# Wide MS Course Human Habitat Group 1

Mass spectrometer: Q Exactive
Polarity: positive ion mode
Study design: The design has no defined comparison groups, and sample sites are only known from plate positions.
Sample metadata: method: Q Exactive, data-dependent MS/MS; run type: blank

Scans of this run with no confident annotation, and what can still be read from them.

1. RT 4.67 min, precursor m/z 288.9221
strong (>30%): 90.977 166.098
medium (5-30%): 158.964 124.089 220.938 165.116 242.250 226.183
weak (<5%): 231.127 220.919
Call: Likely inorganic or metal-containing ion. Estimated probability 0.80.

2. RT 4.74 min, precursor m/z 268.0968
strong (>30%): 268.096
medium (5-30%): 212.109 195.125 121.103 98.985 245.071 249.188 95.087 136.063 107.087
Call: Best ion formula, uncertain: C16H14NO3+. The call may need more than this one scan.

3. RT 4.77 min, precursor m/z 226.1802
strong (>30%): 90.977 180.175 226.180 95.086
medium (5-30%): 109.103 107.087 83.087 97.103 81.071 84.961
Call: Best ion formula, uncertain: C13H24NO2+.
